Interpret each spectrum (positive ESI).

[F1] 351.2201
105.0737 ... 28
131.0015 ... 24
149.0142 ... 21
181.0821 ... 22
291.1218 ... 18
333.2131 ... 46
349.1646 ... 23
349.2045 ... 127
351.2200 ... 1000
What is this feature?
Ion formula probably C20H31O5+. This scan alone may not settle the call. RT 4.2 min.

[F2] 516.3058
126.0237 ... 1000 C2H8NO3S+
159.1187 ... 241 C12H15+
161.1335 ... 157 C12H17+
185.0837 ... 122
199.1525 ... 132 C12H23S+
208.0672 ... 126
213.1651 ... 131 C16H21+
309.2664 ... 103
319.2461 ... 207
337.2579 ... 468
338.2640 ... 116
355.2668 ... 417
356.2738 ... 117
462.2733 ... 345 C26H40NO4S+ loss of 3 H2O
480.2828 ... 248 C26H42NO5S+ loss of 2 H2O
513.2889 ... 363
513.6229 ... 319
513.9602 ... 157
Best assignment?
Tentatively taurohyocholic acid, CC(CCC(=O)NCCS(=O)(=O)O)C1CCC2C3C(O)C(O)C4CC(O)CCC4(C)C3CCC12C (C26H45NO7S, [M+H]+). This scan alone may not settle the call. (p = 0.66). RT 4.3 min.
Ranked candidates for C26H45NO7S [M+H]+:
taurohyocholic acid, CC(CCC(=O)NCCS(=O)(=O)O)C1CCC2C3C(O)C(O)C4CC(O)CCC4(C)C3CCC12C: 0.66
none of these: 0.34

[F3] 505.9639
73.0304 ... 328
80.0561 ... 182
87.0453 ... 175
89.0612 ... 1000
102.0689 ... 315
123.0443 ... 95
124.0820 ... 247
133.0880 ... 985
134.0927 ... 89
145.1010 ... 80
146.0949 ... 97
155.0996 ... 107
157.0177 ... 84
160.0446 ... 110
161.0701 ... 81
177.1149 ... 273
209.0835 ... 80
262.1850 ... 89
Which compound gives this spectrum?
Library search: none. No confident formula. Low-mass fragments fit 89.0612 C4H9O2+, 87.0453 C4H7O2+, 73.0304 C3H5O2+. RT 4.3 min.

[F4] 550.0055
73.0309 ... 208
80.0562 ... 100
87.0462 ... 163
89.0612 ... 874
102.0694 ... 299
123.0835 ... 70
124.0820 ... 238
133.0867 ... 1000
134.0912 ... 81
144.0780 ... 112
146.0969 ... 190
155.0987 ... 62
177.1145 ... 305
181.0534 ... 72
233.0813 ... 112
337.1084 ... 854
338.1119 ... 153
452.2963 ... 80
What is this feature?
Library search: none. No confident formula. Low-mass fragments fit 89.0612 C4H9O2+, 87.0462 C4H7O2+. RT 4.4 min.

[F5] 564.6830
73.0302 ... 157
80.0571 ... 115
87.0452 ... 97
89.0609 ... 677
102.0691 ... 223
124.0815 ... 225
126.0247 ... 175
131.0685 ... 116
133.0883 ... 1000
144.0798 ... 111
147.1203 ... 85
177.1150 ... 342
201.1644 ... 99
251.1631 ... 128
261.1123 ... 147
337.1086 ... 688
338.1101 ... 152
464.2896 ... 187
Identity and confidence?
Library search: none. No confident formula. Low-mass fragments fit 89.0609 C4H9O2+, 87.0452 C4H7O2+, 73.0302 C3H5O2+. RT 4.4 min.

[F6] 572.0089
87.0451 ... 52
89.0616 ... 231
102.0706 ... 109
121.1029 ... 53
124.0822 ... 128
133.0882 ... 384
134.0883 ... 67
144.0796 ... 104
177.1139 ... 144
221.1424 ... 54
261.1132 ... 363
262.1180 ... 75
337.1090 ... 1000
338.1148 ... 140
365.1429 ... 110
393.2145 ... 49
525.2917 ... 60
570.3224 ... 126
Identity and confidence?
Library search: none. No confident formula. Low-mass fragments fit 121.1029 C9H13+, 89.0616 C4H9O2+, 87.0451 C4H7O2+. RT 4.4 min.

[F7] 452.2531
122.0297 ... 107
147.1186 ... 144 C11H15+
155.0861 ... 98 C12H11+
157.1022 ... 215 C12H13+
159.1186 ... 231 C12H15+
171.1181 ... 85 C13H15+
195.1190 ... 122
211.1478 ... 104 C16H19+
251.1829 ... 282
252.1891 ... 130
253.1627 ... 87 C15H25OS+
253.1963 ... 144 C19H25+
277.1966 ... 186
295.2089 ... 1000
296.2146 ... 193
327.1820 ... 198 C21H27OS+
416.2291 ... 96 C24H34NO3S+ loss of 2 H2O
435.2259 ... 101 C24H35O5S+ loss of NH3
What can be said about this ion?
Ion formula probably C24H38NO5S+. (p = 0.75). RT 4.5 min.

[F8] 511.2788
95.0864 ... 232 C7H11+
109.1028 ... 245 C8H13+
133.1021 ... 570 C10H13+
145.1030 ... 462 C11H13+
147.1189 ... 288
157.1033 ... 789
159.1182 ... 511 C12H15+
197.1343 ... 235
199.1507 ... 218
211.1511 ... 388
239.1826 ... 335
253.1984 ... 1000
254.2019 ... 253
255.2129 ... 348
261.1146 ... 343
351.1664 ... 405 C19H27O4S+
395.3016 ... 769 C24H43O2S+
396.3026 ... 305
Best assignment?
Ion formula probably C27H43O7S+. This scan alone may not settle the call. (p = 0.73). RT 4.6 min.

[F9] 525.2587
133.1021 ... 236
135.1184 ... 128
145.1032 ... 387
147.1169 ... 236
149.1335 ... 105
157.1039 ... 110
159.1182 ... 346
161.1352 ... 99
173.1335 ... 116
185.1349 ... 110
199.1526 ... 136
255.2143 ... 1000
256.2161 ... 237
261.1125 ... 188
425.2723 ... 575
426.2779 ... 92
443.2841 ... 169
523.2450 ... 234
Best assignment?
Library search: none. No confident formula. Low-mass fragments fit 135.1184 C10H15+. RT 4.6 min.

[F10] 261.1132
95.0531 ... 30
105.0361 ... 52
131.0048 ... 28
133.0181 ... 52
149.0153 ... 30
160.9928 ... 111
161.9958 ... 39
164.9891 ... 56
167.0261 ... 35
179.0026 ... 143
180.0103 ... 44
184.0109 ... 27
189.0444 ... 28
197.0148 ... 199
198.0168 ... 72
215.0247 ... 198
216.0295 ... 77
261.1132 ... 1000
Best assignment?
Ion formula probably C13H18NaO4+. This ion alone may not settle the call. RT 4.6 min.

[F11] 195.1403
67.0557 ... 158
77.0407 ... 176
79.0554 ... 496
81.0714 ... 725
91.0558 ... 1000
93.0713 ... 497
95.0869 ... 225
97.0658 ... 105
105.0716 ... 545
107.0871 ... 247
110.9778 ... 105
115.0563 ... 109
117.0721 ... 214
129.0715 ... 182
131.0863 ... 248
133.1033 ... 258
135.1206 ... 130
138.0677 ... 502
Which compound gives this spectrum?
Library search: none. Ranked ion formulas (unconfirmed): C12H19O2+, score 0.37. Precursor loses C2H4O2 to 135.1206. Low-mass fragments fit 107.0871 C8H11+, 95.0869 C7H11+, 93.0713 C7H9+, 81.0714 C6H9+, 79.0554 C6H7+, 67.0557 C5H7+. RT 4.7 min.

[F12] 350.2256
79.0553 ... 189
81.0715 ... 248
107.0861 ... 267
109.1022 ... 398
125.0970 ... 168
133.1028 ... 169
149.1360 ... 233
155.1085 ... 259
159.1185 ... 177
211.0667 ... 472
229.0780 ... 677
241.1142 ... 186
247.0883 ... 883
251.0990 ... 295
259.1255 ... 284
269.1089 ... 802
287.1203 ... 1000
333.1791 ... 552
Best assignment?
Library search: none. No confident formula. Low-mass fragments fit 109.1022 C8H13+, 81.0715 C6H9+, 79.0553 C6H7+. RT 4.7 min.

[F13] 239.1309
77.0376 ... 48 C6H5+
79.0551 ... 42 C6H7+
95.0859 ... 42 C7H11+
105.0351 ... 1000 C7H5O+
106.0371 ... 103
163.0773 ... 181 C10H11O2+ loss of C3H8O2
179.0049 ... 36
What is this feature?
Ion C13H19O4+, likely [M+H]+ of C13H18O4; structure open. (p = 0.81). RT 4.8 min.
Ranked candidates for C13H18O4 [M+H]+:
1-(2-hydroxypropoxy)propan-2-yl benzoate, CC(O)COCC(C)OC(=O)c1ccccc1: 0.08
2-(2-hydroxypropoxy)propyl benzoate, CC(O)COC(C)COC(=O)c1ccccc1: 0.06
3-(3-hydroxypropoxy)propyl benzoate, O=C(OCCCOCCCO)c1ccccc1: 0.06
1-(1-hydroxypropan-2-yloxy)propan-2-yl benzoate, CC(CO)OCC(C)OC(=O)c1ccccc1: 0.03
2-(1-hydroxypropan-2-yloxy)propyl benzoate, CC(CO)OC(C)COC(=O)c1ccccc1: 0.03
none of these: 0.74

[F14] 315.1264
97.1017 ... 24
105.0352 ... 511 C7H5O+
106.0395 ... 27
137.0977 ... 22
149.0610 ... 1000 C9H9O2+
150.0643 ... 110
Identity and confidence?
Tentatively Diethylene glycol dibenzoate, O=C(OCCOCCOC(=O)c1ccccc1)c1ccccc1 (C18H18O5, [M+H]+). (p = 0.57). RT 4.9 min.
Ranked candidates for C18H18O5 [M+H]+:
Diethylene glycol dibenzoate, O=C(OCCOCCOC(=O)c1ccccc1)c1ccccc1: 0.57
none of these: 0.43

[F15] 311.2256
81.0705 ... 205 C6H9+
83.0872 ... 131 C6H11+
93.0714 ... 260 C7H9+
95.0497 ... 255 C6H7O+
95.0868 ... 193 C7H11+
105.0355 ... 500 C7H5O+
107.0871 ... 192 C8H11+
109.1029 ... 220 C8H13+
121.1037 ... 169
123.0827 ... 133 C8H11O+
125.0973 ... 129 C8H13O+
133.1031 ... 179 C10H13+
135.1201 ... 134
139.1118 ... 169 C9H15O+
145.1036 ... 129 C11H13+
149.0609 ... 1000 C9H9O2+
151.1153 ... 354
293.2122 ... 335 C18H29O3+ loss of H2O
What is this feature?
Ion formula probably C18H31O4+. (p = 0.79). RT 4.9 min.

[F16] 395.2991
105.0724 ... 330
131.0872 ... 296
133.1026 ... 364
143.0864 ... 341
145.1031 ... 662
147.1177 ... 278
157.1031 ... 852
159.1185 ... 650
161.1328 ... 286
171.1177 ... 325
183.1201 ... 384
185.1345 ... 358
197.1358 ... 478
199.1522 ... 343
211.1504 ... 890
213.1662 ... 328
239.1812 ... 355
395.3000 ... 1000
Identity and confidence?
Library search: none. Ranked ion formulas (unconfirmed): C24H43O2S+, score 0.12. RT 5.1 min.

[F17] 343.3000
95.0874 ... 68 C7H11+
105.0354 ... 1000 C7H5O+
106.0397 ... 71
109.1023 ... 99 C8H13+
121.1025 ... 41 C9H13+
139.1137 ... 39
147.1166 ... 53 C11H15+
163.0768 ... 700 C10H11O2+
164.0807 ... 55
179.0921 ... 41
183.1771 ... 52 C12H23O+
240.2347 ... 815 C15H30NO+
241.2349 ... 56
Best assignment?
Composition C19H39N2O3+; not identified further. This scan alone may not settle the call. (p = 0.92). RT 5.2 min.

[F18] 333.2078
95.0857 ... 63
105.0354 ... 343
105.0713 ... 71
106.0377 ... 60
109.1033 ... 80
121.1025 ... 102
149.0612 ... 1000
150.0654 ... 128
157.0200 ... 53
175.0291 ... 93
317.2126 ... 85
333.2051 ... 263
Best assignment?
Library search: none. No confident formula. Low-mass fragments fit 121.1025 C9H13+, 109.1033 C8H13+. RT 5.4 min.

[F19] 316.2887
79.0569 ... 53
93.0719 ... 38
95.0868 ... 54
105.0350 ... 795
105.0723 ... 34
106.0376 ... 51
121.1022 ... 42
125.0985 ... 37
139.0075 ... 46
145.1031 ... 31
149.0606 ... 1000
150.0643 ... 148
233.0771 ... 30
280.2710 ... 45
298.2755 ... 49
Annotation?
Ion formula probably C18H38NO3+. RT 5.6 min.

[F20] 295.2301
67.0559 ... 520 C5H7+
79.0557 ... 696 C6H7+
81.0716 ... 834 C6H9+
83.0874 ... 425 C6H11+
91.0557 ... 493 C7H7+
93.0715 ... 912 C7H9+
95.0873 ... 791 C7H11+
97.1030 ... 541 C7H13+
105.0711 ... 760 C8H9+
107.0869 ... 934 C8H11+
109.1027 ... 666 C8H13+
119.0873 ... 505 C9H11+
125.0969 ... 612 C8H13O+
133.1025 ... 498 C10H13+
147.1183 ... 485 C11H15+
151.1128 ... 514 C10H15O+
161.1331 ... 381 C12H17+
277.2191 ... 1000 C18H29O2+ loss of H2O
What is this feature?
Ion C18H31O3+, likely [M+H]+ of C18H30O3; structure open. Likely class: Fatty Acyls. (p = 0.95). RT 5.8 min.

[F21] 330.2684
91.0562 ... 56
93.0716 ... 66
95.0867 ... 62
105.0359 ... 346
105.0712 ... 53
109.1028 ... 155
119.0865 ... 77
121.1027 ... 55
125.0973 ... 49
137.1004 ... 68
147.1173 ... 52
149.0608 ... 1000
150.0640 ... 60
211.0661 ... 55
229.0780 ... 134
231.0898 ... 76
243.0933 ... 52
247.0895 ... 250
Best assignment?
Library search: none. No confident formula. Low-mass fragments fit 121.1027 C9H13+, 109.1028 C8H13+, 95.0867 C7H11+, 93.0716 C7H9+. RT 5.9 min.

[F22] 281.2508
79.0561 ... 144 C6H7+
81.0711 ... 552 C6H9+
83.0871 ... 227 C6H11+
91.0566 ... 154
93.0710 ... 167 C7H9+
95.0869 ... 1000 C7H11+
97.1020 ... 189 C7H13+
105.0347 ... 194
105.0709 ... 295 C8H9+
107.0871 ... 378 C8H11+
109.1018 ... 461 C8H13+
119.0871 ... 369 C9H11+
121.1016 ... 169 C9H13+
123.1180 ... 203 C9H15+
133.1033 ... 264 C10H13+
135.1182 ... 155 C10H15+
147.1185 ... 292 C11H15+
161.1331 ... 189
Best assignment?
A weak lead: FA 18:1;O, C18H34O3, [M+H-H2O]+. (p = 0.56). RT 6.1 min.

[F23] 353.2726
81.0712 ... 314 C6H9+
93.0708 ... 314 C7H9+
95.0858 ... 354 C7H11+
105.0363 ... 169
105.0707 ... 200 C8H9+
107.0865 ... 202 C8H11+
109.1030 ... 146 C8H13+
121.1031 ... 441 C9H13+
131.0875 ... 246 C10H11+
135.1180 ... 328 C10H15+
145.1022 ... 159 C11H13+
149.0612 ... 322 C9H9O2+
149.1337 ... 303 C11H17+
159.1190 ... 175 C12H15+
173.1339 ... 257 C13H17+
233.0817 ... 1000
243.2113 ... 277 C18H27+
261.2230 ... 611 C18H29O+ loss of C3H8O3
What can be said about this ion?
Composition C21H37O4+; not identified further. (p = 1.00). RT 6.1 min.

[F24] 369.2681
81.0344 ... 223 C5H5O+
81.0720 ... 173 C6H9+
95.0498 ... 295 C6H7O+
95.0869 ... 175 C7H11+
105.0710 ... 219 C8H9+
107.0861 ... 191 C8H11+
109.1027 ... 256 C8H13+
119.0873 ... 142 C9H11+
125.0975 ... 143 C8H13O+
133.1029 ... 288 C10H13+
135.1194 ... 150
147.1174 ... 204 C11H15+
151.1122 ... 1000 C10H15O+
161.1339 ... 305 C12H17+
165.1292 ... 392 C11H17O+
179.1447 ... 130 C12H19O+
249.2231 ... 158 C17H29O+
277.2179 ... 427 C18H29O2+ loss of C3H8O3
What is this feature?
Likely the lipid MG 18:3;O (C21H36O5, [M+H]+). (p = 0.72). RT 6.4 min.

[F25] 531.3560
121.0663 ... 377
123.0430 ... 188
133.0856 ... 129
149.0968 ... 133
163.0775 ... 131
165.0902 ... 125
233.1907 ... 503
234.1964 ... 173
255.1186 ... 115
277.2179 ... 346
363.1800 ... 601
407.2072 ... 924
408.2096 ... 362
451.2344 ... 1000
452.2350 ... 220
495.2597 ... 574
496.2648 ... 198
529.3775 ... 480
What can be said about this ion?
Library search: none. No confident formula. RT 7.8 min.

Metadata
Source: Homo sapiens
Mass spectrometer: maXis
Study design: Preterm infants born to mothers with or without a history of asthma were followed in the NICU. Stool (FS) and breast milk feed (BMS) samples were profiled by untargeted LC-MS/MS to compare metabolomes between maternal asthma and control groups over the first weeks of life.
Material: infant stool
Clinical group: preterm infant
Method: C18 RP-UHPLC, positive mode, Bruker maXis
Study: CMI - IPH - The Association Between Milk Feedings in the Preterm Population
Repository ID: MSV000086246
